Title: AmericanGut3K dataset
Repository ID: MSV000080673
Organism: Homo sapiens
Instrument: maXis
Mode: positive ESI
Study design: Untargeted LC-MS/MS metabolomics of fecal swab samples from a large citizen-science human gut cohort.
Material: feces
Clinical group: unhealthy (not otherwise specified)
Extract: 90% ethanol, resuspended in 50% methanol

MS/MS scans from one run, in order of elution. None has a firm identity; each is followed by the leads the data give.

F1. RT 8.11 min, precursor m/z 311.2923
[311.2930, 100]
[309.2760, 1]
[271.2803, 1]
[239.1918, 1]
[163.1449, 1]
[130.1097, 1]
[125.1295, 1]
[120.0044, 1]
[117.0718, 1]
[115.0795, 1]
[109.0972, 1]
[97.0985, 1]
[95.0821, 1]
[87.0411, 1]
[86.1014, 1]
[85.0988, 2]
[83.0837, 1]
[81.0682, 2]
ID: Tentative composition C20H39O2+. A better scan would help confirm this.

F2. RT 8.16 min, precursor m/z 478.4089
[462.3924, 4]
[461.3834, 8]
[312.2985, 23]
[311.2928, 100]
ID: Ion formula C26H56NO6+; adduct and structure open. Some main peaks are unassigned, so the spectrum may be mixed.

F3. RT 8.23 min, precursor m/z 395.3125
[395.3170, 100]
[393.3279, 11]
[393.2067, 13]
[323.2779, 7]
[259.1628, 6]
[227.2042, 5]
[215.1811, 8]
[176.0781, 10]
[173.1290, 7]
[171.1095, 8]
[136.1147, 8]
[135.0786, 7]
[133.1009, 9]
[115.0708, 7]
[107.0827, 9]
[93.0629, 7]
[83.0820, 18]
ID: Tentative composition C24H43O4+. A better scan would help confirm this.

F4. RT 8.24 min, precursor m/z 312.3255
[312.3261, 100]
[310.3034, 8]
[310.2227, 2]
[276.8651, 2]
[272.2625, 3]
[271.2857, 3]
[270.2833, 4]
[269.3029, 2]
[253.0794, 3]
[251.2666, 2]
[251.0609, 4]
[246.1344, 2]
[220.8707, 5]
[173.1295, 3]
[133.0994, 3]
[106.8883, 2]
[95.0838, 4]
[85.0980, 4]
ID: Ion formula C20H42NO+; adduct and structure open. A better scan would help confirm this.

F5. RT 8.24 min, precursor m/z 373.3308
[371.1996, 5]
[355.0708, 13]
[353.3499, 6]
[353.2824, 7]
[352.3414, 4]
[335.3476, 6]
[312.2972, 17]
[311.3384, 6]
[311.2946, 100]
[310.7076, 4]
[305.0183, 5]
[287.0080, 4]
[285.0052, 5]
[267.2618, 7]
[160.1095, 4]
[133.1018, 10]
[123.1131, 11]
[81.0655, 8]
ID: Ion C22H45O4+, likely [M+H]+ of C22H44O4; structure open. A better scan would help confirm this. (p = 0.78).
Candidates for C22H44O4 [M+H]+, with the chance of each: 2-(2-hydroxyethoxy)ethyl octadecanoate, CCCCCCCCCCCCCCCCCC(=O)OCCOCCO, p=31% | 2-(2-hydroxyethoxy)ethyl 16-methylheptadecanoate, CC(C)CCCCCCCCCCCCCCC(=O)OCCOCCO, p=15% | 2-(2-hydroxyethoxy)ethyl 2-octyldecanoate, CCCCCCCCC(CCCCCCCC)C(=O)OCCOCCO, p=4% | other, p=50%

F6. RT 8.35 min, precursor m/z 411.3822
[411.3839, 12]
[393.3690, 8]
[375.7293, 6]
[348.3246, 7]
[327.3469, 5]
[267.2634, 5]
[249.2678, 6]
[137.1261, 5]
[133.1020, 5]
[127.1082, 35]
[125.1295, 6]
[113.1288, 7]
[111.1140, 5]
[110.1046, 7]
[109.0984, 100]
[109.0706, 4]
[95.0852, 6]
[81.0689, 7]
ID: Ion formula C26H51O3+; adduct and structure open. A better scan would help confirm this. Some main peaks are unassigned, so the spectrum may be mixed.

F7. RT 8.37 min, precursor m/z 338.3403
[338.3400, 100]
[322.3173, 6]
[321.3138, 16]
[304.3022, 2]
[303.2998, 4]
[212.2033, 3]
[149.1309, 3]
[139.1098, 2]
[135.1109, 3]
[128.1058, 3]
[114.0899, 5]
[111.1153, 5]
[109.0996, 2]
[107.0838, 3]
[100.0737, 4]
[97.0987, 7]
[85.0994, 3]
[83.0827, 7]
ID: Mass differences fit NH3 to 321.3138. Ion formula C22H44NO+; adduct and structure open. A better scan would help confirm this.

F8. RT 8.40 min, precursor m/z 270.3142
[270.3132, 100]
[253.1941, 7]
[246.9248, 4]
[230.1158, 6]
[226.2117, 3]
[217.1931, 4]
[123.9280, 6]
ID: Tentative composition C18H40N+. A better scan would help confirm this.
